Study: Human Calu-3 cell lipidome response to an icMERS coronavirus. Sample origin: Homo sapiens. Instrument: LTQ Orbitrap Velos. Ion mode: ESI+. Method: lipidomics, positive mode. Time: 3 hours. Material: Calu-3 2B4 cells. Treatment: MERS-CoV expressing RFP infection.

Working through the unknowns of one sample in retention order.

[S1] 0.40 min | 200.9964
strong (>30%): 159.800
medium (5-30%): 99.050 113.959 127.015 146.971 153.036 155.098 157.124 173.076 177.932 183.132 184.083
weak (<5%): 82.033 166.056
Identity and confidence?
Reads as inorganic or metal-containing ion. This scan alone may not settle the call. Confidence 0.78.

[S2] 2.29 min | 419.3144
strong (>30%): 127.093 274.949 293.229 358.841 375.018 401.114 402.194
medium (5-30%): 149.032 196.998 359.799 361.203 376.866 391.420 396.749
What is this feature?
Tentative composition C26H43O4+. Much of the strong signal is not assigned to this ion.

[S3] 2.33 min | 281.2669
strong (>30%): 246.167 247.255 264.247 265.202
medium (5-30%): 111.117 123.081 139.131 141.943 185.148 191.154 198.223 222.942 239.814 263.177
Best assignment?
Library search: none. No confident formula.

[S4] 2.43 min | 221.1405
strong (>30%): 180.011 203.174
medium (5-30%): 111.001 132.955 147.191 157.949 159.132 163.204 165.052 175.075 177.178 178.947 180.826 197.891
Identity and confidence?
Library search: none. No confident formula.

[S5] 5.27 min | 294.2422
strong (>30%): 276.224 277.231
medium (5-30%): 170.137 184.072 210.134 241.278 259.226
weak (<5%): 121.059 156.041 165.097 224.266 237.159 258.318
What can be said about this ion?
Composition C18H32NO2+; not identified further. This scan alone may not settle the call. Much of the strong signal is not assigned to this ion.

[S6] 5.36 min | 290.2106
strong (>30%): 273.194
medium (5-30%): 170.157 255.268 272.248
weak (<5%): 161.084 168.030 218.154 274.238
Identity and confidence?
Tentative composition C18H28NO2+. Much of the strong signal is not assigned to this ion.

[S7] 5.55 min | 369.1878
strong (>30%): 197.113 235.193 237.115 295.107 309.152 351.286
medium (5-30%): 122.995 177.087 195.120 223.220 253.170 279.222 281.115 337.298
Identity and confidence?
Tentative composition C17H30NaO7+. This scan alone may not settle the call. Much of the strong signal is not assigned to this ion.

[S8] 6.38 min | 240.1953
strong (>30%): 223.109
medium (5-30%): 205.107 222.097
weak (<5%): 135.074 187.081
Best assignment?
Composition C14H26NO2+; not identified further. This scan alone may not settle the call. Much of the strong signal is not assigned to this ion.

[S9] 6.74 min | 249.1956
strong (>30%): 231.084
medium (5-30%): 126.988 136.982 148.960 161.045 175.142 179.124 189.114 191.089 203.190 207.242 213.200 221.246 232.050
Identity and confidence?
Tentative composition C15H25N2O+. Much of the strong signal is not assigned to this ion.

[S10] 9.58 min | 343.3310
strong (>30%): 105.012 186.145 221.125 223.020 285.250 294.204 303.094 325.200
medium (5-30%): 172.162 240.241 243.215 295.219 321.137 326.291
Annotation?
Tentative composition C20H43N2O2+. Much of the strong signal is not assigned to this ion.

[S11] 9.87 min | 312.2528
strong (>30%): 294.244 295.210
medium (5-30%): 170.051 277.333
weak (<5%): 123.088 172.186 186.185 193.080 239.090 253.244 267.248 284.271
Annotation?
Tentative composition C18H34NO3+. Confidence 0.78.
Peak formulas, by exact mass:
- 294.244: C18H32NO2+ (H2O lost)
- 186.185: C11H24NO+

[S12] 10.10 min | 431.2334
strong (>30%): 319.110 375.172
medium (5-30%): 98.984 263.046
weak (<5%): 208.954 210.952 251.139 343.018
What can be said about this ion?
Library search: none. Candidate ion formulas, none certain: C25H36O4P+ (score 0.43, explains 66%). Neutral losses: C4H8 to 375.172.

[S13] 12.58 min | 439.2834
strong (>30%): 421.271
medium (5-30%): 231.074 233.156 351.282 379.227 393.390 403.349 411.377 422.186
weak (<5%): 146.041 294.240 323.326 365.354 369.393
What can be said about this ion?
Tentative composition C28H39O4+.

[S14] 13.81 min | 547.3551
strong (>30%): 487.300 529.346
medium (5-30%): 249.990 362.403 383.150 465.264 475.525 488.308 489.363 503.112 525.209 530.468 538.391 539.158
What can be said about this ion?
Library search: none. Candidate ion formulas, none certain: C31H51N2O4S+ (score 0.63, explains 44%). Under C31H51N2O4S+: fragments: 529.346 C31H49N2O3S+, 487.300 C28H43N2O3S+. Neutral losses: H2O to 529.346.

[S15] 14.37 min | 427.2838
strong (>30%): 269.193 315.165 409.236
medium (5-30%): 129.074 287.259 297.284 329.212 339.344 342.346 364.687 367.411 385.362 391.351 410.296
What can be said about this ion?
Tentative composition C27H39O4+. This scan alone may not settle the call. Much of the strong signal is not assigned to this ion.

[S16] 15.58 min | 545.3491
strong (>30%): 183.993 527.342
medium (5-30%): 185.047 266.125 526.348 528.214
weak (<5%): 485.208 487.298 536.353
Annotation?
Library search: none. Candidate ion formulas, none certain: C32H50ClN2O3+ (score 0.13, explains 53%). Neutral losses: H2O to 527.342.

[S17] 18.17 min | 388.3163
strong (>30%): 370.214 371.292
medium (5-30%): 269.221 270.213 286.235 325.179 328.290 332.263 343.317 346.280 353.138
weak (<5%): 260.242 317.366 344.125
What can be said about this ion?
Tentative composition C20H42N3O4+. Confidence 0.65.
Peak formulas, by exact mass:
- 371.292: C20H39N2O4+ (NH3 lost)

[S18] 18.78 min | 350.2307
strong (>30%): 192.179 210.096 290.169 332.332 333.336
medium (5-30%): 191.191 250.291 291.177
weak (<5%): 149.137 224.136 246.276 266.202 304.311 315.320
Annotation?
Tentative composition C18H33NNaO4+. This scan alone may not settle the call. Much of the strong signal is not assigned to this ion.

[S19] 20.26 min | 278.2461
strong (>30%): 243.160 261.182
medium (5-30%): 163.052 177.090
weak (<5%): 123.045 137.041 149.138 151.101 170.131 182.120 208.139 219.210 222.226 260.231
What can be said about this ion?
Composition C18H32NO+; not identified further. This scan alone may not settle the call. Much of the strong signal is not assigned to this ion.

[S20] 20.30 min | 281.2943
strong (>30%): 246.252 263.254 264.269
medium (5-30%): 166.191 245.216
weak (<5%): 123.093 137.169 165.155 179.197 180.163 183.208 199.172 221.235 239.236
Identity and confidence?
C18H37N2+; most likely C18H36N2 as [M+H]+. No structure assigned. Confidence 0.85.
Peak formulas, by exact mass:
- 264.269: C18H34N+ (NH3 lost)

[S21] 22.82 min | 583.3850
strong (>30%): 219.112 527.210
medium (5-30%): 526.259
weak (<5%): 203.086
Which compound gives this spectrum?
Tentative composition C33H51N4O5+. This ion alone may not settle the call.

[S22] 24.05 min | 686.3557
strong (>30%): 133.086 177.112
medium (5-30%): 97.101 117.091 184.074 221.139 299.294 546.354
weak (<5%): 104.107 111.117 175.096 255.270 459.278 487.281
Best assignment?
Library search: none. No confident formula. Small ions: 133.086 C6H13O3+, 117.091 C6H13O2+, 97.101 C7H13+.

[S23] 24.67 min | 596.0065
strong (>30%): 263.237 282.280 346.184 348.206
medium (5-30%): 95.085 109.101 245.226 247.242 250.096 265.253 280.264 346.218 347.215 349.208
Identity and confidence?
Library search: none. No confident formula. Small ions: 109.101 C8H13+, 95.085 C7H11+.

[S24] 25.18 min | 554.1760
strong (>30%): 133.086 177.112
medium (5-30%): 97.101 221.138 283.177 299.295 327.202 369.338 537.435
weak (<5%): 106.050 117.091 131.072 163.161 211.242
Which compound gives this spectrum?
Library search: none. No confident formula. Small ions: 133.086 C6H13O3+, 97.101 C7H13+.

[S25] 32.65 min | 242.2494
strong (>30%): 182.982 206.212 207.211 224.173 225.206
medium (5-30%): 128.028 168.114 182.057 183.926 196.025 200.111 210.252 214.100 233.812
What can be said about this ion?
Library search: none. No confident formula.

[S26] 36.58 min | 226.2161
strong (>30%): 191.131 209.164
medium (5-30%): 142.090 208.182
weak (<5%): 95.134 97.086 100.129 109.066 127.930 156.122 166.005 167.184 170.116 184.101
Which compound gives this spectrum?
Composition C14H28NO+; not identified further. This scan alone may not settle the call. Much of the strong signal is not assigned to this ion.

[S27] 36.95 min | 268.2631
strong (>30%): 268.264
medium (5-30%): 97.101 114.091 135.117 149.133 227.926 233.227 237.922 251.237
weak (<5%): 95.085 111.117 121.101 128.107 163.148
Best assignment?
A weak lead: FA 17:1 amide, C17H33NO, [M+H]+. Confidence 0.54.
Peak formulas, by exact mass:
- 268.264: precursor
- 251.237: C17H31O+ (NH3 lost)
- 233.227: C17H29+ (H2O + NH3 lost)
- 135.117: C10H15+
- 128.107: C7H14NO+
- 121.101: C9H13+
- 114.091: C6H12NO+
- 111.117: C8H15+
- 97.101: C7H13+
- 95.085: C7H11+

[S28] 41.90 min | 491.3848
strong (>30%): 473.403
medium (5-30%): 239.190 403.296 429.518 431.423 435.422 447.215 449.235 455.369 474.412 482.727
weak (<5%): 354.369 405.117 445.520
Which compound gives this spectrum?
Tentative composition C29H51N2O4+. This scan alone may not settle the call.

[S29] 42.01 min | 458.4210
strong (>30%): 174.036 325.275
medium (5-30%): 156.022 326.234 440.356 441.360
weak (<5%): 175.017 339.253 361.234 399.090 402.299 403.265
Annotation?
Composition C27H56NO4+; not identified further. This scan alone may not settle the call. Much of the strong signal is not assigned to this ion.
